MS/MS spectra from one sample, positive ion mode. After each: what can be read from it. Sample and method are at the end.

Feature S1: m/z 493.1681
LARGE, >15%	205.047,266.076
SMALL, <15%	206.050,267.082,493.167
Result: Unknown. RT = 82 s

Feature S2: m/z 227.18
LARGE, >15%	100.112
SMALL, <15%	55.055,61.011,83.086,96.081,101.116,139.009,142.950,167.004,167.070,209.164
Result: Small ions: 83.086 C6H11+. RT = 82 s

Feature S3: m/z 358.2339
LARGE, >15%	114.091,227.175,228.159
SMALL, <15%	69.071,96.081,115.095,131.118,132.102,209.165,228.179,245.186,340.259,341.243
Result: Small ions: 132.102 C6H14NO2+, 131.118 C6H15N2O+, 114.091 C6H12NO+, 96.081 C6H10N+. RT = 85 s

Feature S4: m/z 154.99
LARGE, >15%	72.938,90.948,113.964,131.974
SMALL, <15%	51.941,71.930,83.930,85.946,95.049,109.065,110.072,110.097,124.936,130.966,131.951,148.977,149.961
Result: Reads as inorganic or metal-containing ion. Confidence 0.80. RT = 86 s

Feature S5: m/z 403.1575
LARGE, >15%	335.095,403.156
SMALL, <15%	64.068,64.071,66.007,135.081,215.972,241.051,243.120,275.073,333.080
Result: Small ions: 135.081 C9H11O+. RT = 86 s

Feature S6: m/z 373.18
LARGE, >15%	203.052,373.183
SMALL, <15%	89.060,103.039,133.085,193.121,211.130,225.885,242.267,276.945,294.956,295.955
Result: Small ions: 103.039 C4H7O3+, 89.060 C4H9O2+. RT = 86 s

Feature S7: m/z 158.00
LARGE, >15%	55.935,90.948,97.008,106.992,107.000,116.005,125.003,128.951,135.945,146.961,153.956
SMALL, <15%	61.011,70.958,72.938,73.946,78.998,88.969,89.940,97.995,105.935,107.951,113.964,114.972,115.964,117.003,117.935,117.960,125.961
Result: Reads as inorganic or metal-containing ion. Confidence 0.80. RT = 87 s

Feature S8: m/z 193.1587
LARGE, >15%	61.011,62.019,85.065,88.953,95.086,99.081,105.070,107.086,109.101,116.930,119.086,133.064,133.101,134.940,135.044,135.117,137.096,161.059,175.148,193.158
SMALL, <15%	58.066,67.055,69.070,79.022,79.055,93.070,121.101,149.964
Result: Small ions: 137.096 C9H13O+, 119.086 C9H11+, 109.101 C8H13+, 107.086 C8H11+, 105.070 C8H9+, 99.081 C6H11O+, 95.086 C7H11+, 93.070 C7H9+, 85.065 C5H9O+, 79.055 C6H7+, 69.070 C5H9+, 67.055 C5H7+. RT = 89 s

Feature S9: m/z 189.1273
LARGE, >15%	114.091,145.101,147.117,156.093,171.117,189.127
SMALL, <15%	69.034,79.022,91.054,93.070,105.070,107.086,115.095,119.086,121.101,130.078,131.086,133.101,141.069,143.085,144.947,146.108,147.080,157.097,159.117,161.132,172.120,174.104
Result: Small ions: 171.117 C13H15+, 159.117 C12H15+, 147.117 C11H15+, 145.101 C11H13+, 143.085 C11H11+, 131.086 C10H11+, 119.086 C9H11+, 105.070 C8H9+, 69.034 C4H5O+. RT = 89 s

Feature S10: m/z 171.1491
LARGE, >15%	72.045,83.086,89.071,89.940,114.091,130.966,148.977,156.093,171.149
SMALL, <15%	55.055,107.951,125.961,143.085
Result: Small ions: 114.091 C6H12NO+, 89.071 C3H9N2O+, 83.086 C6H11+, 72.045 C3H6NO+. RT = 90 s

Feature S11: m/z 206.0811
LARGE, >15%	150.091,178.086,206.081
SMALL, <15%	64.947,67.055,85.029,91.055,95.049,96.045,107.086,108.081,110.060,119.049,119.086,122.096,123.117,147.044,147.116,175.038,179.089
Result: Small ions: 150.091 C9H12NO+, 108.081 C7H10N+, 95.049 C6H7O+, 67.055 C5H7+. RT = 91 s

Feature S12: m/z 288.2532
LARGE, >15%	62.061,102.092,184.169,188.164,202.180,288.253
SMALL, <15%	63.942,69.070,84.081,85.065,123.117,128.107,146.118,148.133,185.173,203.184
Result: Small ions: 128.107 C7H14NO+, 102.092 C5H12NO+, 85.065 C5H9O+, 84.081 C5H10N+, 69.070 C5H9+, 62.061 C2H8NO+. RT = 92 s

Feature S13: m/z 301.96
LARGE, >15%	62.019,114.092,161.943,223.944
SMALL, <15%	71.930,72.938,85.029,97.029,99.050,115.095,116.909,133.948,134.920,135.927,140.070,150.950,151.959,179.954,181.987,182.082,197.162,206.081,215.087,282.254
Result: Reads as inorganic or metal-containing ion. This scan alone may not settle the call. Confidence 0.78. RT = 92 s

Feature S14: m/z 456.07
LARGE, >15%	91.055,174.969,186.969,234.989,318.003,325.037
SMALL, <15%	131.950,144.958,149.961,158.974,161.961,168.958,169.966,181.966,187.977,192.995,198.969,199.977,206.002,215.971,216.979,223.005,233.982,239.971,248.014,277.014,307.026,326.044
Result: Reads as inorganic or metal-containing ion. Confidence 0.80. RT = 93 s

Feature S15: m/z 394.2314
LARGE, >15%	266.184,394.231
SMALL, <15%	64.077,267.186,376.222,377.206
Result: Unassigned. RT = 94 s

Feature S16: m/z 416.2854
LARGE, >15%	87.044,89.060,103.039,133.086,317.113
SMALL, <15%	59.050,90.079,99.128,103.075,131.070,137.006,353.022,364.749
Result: Small ions: 103.039 C4H7O3+, 89.060 C4H9O2+, 87.044 C4H7O2+. RT = 96 s

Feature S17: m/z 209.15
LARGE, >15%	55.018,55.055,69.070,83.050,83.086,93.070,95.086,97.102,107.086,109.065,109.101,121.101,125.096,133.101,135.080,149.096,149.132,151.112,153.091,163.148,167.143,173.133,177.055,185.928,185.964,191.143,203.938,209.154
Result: Small ions: 97.102 C7H13+, 83.086 C6H11+, 69.070 C5H9+, 55.055 C4H7+. RT = 97 s

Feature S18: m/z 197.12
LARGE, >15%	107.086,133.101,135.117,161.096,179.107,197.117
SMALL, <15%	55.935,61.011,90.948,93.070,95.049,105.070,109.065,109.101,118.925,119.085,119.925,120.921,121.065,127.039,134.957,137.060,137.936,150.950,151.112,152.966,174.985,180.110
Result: No annotation. RT = 97 s

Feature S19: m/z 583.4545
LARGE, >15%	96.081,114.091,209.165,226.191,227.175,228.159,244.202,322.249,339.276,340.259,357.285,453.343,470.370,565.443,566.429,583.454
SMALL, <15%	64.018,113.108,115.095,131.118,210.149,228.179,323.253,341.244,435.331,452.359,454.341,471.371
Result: Small ions: 114.091 C6H12NO+, 113.108 C6H13N2+, 96.081 C6H10N+, 64.018 C4H2N+. RT = 97 s

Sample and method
Sample origin: Euphorbiaceae
Mass spectrometer: Q-Exactive Plus
Preparation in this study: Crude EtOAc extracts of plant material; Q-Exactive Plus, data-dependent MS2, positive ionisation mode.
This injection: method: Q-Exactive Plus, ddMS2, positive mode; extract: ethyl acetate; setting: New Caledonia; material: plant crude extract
Data set: New Caledonian Euphorbiaceae part1
Accession: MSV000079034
